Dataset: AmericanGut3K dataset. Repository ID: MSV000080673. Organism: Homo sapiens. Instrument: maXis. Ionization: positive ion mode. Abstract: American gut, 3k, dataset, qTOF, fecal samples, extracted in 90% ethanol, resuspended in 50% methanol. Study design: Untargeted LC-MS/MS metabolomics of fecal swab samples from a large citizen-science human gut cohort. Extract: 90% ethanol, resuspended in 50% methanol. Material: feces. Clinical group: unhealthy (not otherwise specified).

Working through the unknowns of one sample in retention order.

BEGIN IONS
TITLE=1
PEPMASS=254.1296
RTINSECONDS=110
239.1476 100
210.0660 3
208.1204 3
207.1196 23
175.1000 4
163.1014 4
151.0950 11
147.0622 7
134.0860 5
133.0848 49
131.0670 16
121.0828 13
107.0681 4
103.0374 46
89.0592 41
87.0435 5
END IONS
Formula: undetermined. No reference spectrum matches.

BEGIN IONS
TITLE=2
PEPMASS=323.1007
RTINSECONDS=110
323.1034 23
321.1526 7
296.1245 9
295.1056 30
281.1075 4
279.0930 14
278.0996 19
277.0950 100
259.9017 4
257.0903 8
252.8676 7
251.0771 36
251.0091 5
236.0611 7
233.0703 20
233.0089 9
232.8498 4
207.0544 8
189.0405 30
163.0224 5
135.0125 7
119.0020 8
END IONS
Ion C18H15N2O4+, likely [M+H]+ of C18H14N2O4; structure open. This scan alone may not settle the call. Estimated probability 0.76.

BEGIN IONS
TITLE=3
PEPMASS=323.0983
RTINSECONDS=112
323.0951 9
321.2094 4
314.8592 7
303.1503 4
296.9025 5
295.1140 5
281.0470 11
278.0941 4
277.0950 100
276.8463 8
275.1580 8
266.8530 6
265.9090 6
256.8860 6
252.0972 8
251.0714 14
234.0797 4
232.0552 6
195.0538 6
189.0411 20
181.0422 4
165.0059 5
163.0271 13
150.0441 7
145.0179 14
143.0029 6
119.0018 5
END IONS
Ion formula probably C11H20N2O7P+. This scan alone may not settle the call.

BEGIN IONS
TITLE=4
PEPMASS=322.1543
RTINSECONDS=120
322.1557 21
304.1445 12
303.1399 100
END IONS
Ion formula probably C19H20N3O2+. This scan alone may not settle the call.

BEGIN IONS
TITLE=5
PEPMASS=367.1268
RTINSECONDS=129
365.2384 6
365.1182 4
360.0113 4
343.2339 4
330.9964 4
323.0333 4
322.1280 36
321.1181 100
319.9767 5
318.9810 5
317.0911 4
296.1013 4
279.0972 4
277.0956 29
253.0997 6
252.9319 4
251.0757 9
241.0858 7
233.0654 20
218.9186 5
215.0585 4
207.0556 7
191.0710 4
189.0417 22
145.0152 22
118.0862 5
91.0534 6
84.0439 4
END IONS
Mass differences fit CH2O2 to 321.1181. Ion formula probably C20H19N2O5+. This scan alone may not settle the call.

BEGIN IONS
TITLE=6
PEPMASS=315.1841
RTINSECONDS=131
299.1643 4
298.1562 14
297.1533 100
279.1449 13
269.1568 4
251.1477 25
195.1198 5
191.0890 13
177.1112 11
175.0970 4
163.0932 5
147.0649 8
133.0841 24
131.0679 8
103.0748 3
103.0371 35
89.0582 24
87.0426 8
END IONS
Reads as magnesium adduct ion (MgC15H31O3S+). Estimated probability 0.50.

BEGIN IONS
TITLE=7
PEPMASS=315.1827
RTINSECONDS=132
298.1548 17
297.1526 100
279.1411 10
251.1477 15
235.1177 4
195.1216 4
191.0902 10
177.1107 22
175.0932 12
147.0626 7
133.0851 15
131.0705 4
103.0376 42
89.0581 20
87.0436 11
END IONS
Reads as magnesium adduct ion (MgC15H31O3S+). Estimated probability 0.50.

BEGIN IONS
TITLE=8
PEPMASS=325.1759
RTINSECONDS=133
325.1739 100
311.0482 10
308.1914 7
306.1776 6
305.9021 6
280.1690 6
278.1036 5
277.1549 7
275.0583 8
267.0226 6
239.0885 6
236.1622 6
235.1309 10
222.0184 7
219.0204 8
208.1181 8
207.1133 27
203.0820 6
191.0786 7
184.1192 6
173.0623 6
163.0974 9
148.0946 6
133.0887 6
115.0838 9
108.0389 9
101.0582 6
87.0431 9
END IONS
Ion formula probably C16H25N2O5+. This scan alone may not settle the call.

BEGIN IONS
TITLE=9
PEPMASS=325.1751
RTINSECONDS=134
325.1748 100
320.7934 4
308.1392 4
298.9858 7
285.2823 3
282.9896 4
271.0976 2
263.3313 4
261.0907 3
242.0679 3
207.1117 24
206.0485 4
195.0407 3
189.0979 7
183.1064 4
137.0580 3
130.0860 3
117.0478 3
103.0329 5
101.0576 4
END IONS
Ion formula probably C16H25N2O5+. This scan alone may not settle the call.

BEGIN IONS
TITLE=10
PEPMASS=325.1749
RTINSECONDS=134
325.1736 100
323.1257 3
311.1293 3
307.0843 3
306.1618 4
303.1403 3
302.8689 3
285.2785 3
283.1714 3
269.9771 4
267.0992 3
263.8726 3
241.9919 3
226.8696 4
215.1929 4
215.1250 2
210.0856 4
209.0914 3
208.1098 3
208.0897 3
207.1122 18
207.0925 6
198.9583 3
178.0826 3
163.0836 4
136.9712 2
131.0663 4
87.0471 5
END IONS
Ion formula probably C16H25N2O5+. This scan alone may not settle the call.

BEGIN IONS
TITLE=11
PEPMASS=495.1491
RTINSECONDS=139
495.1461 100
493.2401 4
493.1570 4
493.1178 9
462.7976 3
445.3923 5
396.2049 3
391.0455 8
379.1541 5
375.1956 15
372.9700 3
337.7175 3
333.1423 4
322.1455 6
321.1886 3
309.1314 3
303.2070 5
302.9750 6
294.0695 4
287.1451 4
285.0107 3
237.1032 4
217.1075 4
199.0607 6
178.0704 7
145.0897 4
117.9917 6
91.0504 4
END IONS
Ion formula probably C19H28KN4O9+. This ion alone may not settle the call.

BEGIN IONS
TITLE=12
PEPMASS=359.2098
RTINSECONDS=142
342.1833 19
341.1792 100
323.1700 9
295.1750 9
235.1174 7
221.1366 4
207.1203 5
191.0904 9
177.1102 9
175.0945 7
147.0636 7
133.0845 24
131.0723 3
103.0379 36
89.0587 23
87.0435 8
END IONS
Reads as magnesium adduct ion (MgC17H35O4S+). Estimated probability 0.81.

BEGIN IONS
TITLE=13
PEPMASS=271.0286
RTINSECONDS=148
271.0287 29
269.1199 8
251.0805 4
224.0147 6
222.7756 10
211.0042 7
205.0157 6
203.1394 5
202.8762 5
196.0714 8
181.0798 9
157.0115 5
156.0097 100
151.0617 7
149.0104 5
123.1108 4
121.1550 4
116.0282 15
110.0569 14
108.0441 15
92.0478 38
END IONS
Candidate ion formulas, none certain: C11H12ClN2O2S+, score 0.17. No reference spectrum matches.

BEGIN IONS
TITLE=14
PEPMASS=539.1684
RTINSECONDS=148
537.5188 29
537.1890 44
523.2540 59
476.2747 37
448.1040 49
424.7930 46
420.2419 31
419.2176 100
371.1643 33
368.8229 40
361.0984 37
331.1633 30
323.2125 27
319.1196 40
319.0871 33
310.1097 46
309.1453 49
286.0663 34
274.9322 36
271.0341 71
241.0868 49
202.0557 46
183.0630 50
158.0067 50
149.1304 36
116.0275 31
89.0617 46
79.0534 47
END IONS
By mass alone: 149.1304 C11H17+, 79.0534 C6H7+. Formula: undetermined. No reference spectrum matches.

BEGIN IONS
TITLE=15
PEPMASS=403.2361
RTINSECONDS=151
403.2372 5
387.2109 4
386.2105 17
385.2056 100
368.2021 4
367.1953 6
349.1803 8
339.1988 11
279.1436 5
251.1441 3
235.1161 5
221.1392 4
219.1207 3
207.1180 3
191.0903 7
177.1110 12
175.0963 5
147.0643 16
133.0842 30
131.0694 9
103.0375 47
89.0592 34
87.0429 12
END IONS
Reads as magnesium adduct ion (MgC14H36N4O6Na+). Estimated probability 0.73.

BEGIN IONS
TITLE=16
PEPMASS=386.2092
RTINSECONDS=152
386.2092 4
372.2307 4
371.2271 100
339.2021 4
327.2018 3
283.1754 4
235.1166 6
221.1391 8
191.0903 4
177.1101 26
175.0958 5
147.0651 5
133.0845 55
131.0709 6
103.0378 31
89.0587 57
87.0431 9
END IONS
Reads as magnesium adduct ion (MgC13H34N2O9+). Estimated probability 0.74.

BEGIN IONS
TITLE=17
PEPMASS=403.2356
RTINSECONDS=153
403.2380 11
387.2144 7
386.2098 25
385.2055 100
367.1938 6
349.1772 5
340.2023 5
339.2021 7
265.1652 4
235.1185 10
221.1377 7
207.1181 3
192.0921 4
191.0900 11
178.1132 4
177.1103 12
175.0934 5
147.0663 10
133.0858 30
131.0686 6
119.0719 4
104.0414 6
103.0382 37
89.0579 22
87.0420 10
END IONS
Reads as magnesium adduct ion (MgC14H36N4O6Na+). Estimated probability 0.73.

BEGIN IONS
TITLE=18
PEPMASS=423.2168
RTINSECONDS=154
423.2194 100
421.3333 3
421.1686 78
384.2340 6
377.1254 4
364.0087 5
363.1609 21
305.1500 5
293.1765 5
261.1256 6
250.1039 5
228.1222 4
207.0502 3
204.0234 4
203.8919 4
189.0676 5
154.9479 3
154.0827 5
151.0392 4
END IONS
Ion formula probably C26H32ClN2O+. This scan alone may not settle the call.

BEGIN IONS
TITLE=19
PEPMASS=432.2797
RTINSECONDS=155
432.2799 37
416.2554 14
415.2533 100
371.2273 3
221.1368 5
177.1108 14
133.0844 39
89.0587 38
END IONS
Ion formula C18H42NO10+; adduct and structure open.
